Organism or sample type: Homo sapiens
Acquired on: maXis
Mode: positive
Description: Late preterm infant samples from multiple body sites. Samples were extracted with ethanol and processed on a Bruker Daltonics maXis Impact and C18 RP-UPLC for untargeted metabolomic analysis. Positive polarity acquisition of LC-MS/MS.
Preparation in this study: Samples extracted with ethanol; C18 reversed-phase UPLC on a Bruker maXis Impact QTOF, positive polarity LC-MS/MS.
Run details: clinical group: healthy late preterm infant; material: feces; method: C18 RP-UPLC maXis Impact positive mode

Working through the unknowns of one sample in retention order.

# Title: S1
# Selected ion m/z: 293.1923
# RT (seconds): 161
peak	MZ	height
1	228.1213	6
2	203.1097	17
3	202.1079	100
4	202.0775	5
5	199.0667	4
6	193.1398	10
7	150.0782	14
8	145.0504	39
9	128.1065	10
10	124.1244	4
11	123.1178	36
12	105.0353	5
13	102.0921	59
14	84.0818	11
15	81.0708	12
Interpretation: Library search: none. No confident formula. Low-mass fragments fit 123.1178 C9H15+, 84.0818 C5H10N+, 81.0708 C6H9+.

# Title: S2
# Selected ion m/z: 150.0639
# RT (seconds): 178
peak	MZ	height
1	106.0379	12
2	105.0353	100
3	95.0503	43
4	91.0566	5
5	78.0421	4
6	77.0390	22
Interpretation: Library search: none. No confident formula.

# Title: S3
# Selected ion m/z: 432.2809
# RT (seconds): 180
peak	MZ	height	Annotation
1	415.2542	9	C18H39O10+ loss of NH3
2	253.1029	3
3	249.0612	7
4	231.0584	10
5	202.1068	4
6	177.1132	29	C8H17O4+ (piece *CCOCCOCCOCCO)
7	145.0997	4
8	134.0914	5
9	133.0864	82	C6H13O3+ (piece *CCOCCOCCO)
10	107.0751	3
11	103.0374	5
12	102.0941	4
13	90.0645	3
14	89.0602	100	C4H9O2+ (piece *CCOCCO)
15	87.0451	5	C4H7O2+
16	81.0707	3
Interpretation: Likely Nonaethylene glycol, OCCOCCOCCOCCOCCOCCOCCOCCOCCO (C18H38O10, [M+NH4]+).
Possible structures for C18H38O10 [M+NH4]+ (probability): Nonaethylene glycol, OCCOCCOCCOCCOCCOCCOCCOCCOCCO 85% | not listed 15%

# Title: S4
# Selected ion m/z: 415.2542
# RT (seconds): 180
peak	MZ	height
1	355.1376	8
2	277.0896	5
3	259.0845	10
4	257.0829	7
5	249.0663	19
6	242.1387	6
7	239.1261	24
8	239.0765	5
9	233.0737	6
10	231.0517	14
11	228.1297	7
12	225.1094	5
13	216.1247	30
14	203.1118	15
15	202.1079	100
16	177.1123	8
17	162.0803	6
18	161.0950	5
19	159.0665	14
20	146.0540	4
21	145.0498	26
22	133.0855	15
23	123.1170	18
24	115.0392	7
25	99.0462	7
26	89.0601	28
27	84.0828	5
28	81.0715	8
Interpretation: Ion formula probably C18H39O10+. Some main peaks are unassigned, so the spectrum may be mixed.

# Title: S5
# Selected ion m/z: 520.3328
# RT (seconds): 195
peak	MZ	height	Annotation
1	518.2589	7
2	503.3084	7	C22H47O12+ loss of NH3
3	337.1056	21
4	307.1519	7
5	293.1369	12
6	281.1322	6
7	279.1555	10
8	275.0832	6
9	269.1937	8
10	265.1058	8
11	249.1117	10
12	221.1385	12	C10H21O5+ (piece *CCOCCOCCOCCOCCO)
13	219.1009	8
14	178.1103	8
15	177.1125	26	C8H17O4+ (piece *CCOCCOCCOCCO)
16	163.1077	6
17	149.0924	7
18	145.1030	7
19	134.0925	9
20	133.0868	100	C6H13O3+ (piece *CCOCCOCCO)
21	103.0398	24	C4H7O3+
22	89.0612	85
23	87.0452	15	C4H7O2+
Interpretation: Likely undecaethylene glycol, OCCOCCOCCOCCOCCOCCOCCOCCOCCOCCOCCO (C22H46O12, [M+NH4]+). This scan alone may not settle the call.
Possible structures for C22H46O12 [M+NH4]+ (probability): undecaethylene glycol, OCCOCCOCCOCCOCCOCCOCCOCCOCCOCCOCCO 77% | CCOC(O)COCCOCCOCCOCCOCCOCCOCCOCCOCCO 6% | not listed 17%

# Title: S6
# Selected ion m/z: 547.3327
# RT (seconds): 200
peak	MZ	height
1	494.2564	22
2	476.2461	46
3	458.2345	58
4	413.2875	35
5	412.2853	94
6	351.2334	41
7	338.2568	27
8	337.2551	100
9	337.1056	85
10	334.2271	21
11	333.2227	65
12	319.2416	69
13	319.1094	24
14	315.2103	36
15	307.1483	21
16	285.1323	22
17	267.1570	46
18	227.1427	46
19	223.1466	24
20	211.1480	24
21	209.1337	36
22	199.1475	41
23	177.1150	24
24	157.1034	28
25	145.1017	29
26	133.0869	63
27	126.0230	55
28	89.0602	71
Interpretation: Ion formula C24H51O13+; adduct and structure open. This scan alone may not settle the call.

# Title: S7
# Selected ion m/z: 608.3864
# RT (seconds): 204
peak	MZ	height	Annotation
1	608.3876	8	C26H58NO14+ (precursor)
2	592.3632	3
3	591.3592	18	C26H55O14+ loss of NH3
4	366.1377	4
5	365.1379	15
6	268.1605	11
7	267.1574	96
8	265.1613	3
9	221.1390	6	C10H21O5+ (piece *CCOCCOCCOCCOCCO)
10	178.1171	3
11	177.1131	33	C8H17O4+ (piece *CCOCCOCCOCCO)
12	134.0902	9
13	133.0867	100	C6H13O3+ (piece *CCOCCOCCO)
14	131.0724	5
15	90.0633	4
16	89.0606	65	C4H9O2+ (piece *CCOCCO)
17	87.0448	6	C4H7O2+
Interpretation: Likely HO-PEG13-OH, OCCOCCOCCOCCOCCOCCOCCOCCOCCOCCOCCOCCOCCO (C26H54O14, [M+NH4]+). Likely class: Organooxygen compounds.
Possible structures for C26H54O14 [M+NH4]+ (probability): HO-PEG13-OH, OCCOCCOCCOCCOCCOCCOCCOCCOCCOCCOCCOCCOCCO 72% | not listed 28%

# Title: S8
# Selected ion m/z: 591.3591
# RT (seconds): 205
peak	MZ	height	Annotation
1	591.3564	8	C26H55O14+ (precursor)
2	572.2546	7
3	554.2469	7
4	476.2480	8
5	365.1380	8
6	353.2470	7
7	351.1814	16
8	350.1683	6
9	349.1595	8
10	347.1474	7
11	337.1035	9
12	335.2376	6
13	333.2178	7
14	327.1914	10
15	275.0917	7	C15H15O5+
16	268.1631	7
17	267.1566	29
18	181.0480	7
19	177.1137	29	C8H17O4+ (piece *CCOCCOCCOCCO)
20	159.1047	6
21	147.1174	6	C11H15+
22	134.0885	6
23	133.0862	99	C6H13O3+ (piece *CCOCCOCCO)
24	131.0696	10
25	126.0235	15
26	107.0517	7
27	89.0605	100	C4H9O2+ (piece *CCOCCO)
28	87.0452	9	C4H7O2+
Interpretation: Likely HO-PEG13-OH, OCCOCCOCCOCCOCCOCCOCCOCCOCCOCCOCCOCCOCCO (C26H54O14, [M+H]+). Likely class: Organooxygen compounds.
Possible structures for C26H54O14 [M+H]+ (probability): HO-PEG13-OH, OCCOCCOCCOCCOCCOCCOCCOCCOCCOCCOCCOCCOCCO 73% | not listed 27%

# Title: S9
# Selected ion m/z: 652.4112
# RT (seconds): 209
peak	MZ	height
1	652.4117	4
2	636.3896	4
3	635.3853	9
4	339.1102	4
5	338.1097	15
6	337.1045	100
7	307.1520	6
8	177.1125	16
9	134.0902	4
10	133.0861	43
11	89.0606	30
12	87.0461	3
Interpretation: Ion formula C28H62NO15+; adduct and structure open.

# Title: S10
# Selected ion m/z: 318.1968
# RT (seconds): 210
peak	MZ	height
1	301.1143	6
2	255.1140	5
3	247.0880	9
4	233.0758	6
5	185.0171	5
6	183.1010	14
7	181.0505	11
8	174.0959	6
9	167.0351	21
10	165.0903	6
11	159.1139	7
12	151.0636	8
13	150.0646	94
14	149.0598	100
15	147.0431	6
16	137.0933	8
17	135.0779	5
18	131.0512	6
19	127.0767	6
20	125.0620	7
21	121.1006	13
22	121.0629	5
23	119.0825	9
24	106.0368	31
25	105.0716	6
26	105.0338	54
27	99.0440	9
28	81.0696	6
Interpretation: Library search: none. No confident formula. Low-mass fragments fit 127.0767 C7H11O2+, 81.0696 C6H9+.

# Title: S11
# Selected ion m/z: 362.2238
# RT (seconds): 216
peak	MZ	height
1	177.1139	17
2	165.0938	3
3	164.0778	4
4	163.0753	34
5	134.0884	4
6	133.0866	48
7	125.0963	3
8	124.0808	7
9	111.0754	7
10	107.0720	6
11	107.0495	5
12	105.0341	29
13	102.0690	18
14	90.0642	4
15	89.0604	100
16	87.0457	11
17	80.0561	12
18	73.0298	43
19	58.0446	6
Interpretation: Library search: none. No confident formula. Low-mass fragments fit 133.0866 C6H13O3+, 89.0604 C4H9O2+.

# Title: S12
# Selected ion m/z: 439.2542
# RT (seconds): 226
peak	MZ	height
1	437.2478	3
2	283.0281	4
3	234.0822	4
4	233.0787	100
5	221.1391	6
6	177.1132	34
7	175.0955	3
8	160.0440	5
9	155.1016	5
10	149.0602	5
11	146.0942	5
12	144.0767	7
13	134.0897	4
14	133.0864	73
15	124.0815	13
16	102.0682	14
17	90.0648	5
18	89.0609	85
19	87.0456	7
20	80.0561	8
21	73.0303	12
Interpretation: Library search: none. No confident formula. Low-mass fragments fit 144.0767 C5H10N3O2+, 89.0609 C4H9O2+.

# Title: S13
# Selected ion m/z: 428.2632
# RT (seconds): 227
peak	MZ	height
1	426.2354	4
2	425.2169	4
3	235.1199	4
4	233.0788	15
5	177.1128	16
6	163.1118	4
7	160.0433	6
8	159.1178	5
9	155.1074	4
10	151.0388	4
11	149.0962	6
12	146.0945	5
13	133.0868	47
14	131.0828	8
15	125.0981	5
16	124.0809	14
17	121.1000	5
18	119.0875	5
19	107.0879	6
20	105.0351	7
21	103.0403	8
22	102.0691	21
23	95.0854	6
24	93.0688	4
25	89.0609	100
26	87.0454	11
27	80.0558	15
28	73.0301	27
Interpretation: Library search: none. No confident formula. Low-mass fragments fit 133.0868 C6H13O3+, 103.0403 C4H7O3+, 95.0854 C7H11+, 89.0609 C4H9O2+.

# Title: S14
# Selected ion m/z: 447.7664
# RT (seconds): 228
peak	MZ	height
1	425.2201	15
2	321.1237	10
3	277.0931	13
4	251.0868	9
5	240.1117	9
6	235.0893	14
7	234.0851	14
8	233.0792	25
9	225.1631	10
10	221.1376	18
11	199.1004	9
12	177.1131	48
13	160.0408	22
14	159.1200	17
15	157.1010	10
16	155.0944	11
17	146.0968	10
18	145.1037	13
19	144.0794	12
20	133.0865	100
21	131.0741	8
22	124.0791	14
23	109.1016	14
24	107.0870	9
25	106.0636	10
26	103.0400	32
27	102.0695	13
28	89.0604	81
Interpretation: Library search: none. No confident formula. Low-mass fragments fit 157.1010 C12H13+, 146.0968 C10H12N+, 133.0865 C6H13O3+, 109.1016 C8H13+, 103.0400 C4H7O3+, 89.0604 C4H9O2+.

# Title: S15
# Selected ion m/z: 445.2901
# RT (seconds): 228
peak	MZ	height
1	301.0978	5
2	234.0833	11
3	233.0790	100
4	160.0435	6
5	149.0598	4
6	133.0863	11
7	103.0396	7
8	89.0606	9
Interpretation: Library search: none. No confident formula. Low-mass fragments fit 103.0396 C4H7O3+, 89.0606 C4H9O2+.
